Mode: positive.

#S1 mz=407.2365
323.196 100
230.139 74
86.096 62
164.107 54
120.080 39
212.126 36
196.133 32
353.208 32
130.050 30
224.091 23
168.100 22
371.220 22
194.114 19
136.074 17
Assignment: Best ion formula, uncertain: C18H35N2O8+. A better scan would help confirm this. Observed at 2.1 min.

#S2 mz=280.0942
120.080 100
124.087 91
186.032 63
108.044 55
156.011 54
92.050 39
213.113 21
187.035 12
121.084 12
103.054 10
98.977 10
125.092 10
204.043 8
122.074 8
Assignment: Fragments with one fitting formula: 120.080 C8H10N+, 103.054 C8H7+, 92.050 C6H6N+. Commonly read as 120.080 (phenylalanine immonium), though other structures fit. Observed at 2.7 min.

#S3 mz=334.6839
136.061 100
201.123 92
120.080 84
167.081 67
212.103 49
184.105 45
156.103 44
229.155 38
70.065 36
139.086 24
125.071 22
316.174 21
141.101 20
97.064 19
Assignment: Fragments with one fitting formula: 120.080 C8H10N+, 70.065 C4H8N+. Commonly read as 120.080 (phenylalanine immonium), 70.065 (proline immonium), though other structures fit. Observed at 3.0 min.

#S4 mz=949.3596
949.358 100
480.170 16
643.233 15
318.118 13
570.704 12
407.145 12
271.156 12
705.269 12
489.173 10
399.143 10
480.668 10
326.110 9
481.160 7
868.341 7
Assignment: No confident match or formula. Observed at 4.2 min.

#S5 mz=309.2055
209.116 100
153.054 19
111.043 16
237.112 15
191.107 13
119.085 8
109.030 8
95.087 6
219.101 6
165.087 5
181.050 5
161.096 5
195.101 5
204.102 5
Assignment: Best ion formula, uncertain: C18H29O4+. A better scan would help confirm this. Observed at 5.4 min.

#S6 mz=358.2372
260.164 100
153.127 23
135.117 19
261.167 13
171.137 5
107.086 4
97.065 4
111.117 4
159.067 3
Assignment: Fragments with one fitting formula: 135.117 C10H15+. Candidate ion formulas, none certain: C22H32NO3+ (score 0.71, explains 76%). The first would be C22H31NO3 as [M+H]+. Observed at 7.7 min.

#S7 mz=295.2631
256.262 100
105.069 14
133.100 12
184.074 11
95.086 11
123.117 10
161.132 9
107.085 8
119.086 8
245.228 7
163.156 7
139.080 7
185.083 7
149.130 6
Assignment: Best ion formula, uncertain: C19H35O2+. Much of the strong signal is not assigned to this ion. Observed at 8.2 min.

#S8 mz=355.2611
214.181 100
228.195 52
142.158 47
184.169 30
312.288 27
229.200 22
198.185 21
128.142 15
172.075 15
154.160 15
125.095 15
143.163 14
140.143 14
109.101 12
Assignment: Fragments with one fitting formula: 142.158 C9H20N+, 140.143 C9H18N+, 128.142 C8H18N+. Observed at 9.0 min.

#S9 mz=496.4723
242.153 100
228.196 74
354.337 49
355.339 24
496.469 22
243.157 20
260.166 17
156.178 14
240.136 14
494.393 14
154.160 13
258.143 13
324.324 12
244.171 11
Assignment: Candidate ion formulas, none certain: C31H62NO3+ (score 0.71, explains 53%). Observed at 10.4 min.

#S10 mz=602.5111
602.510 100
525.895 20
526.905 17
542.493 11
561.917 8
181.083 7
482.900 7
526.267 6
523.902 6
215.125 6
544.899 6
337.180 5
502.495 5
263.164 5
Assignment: Losses from the precursor: C2H4O2 to 542.493. Best ion formula, uncertain: C38H68NO4+. Observed at 12.2 min.

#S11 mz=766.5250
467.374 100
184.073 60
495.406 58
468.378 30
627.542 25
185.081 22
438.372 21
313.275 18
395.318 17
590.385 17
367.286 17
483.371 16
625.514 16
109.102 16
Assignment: Unassigned. Observed at 13.0 min.

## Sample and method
Organism: Pseudomonas aeruginosa
MS platform: impact
This injection: setting: static 24-well plate, 37 C; porcine gastric mucin % w/v: 0.5; strain: PAO1; time: 72 h; medium: Soothill artificial sputum medium
Title: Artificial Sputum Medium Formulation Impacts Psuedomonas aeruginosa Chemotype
Keywords: artificial sputum medium, ASM, Biofilm
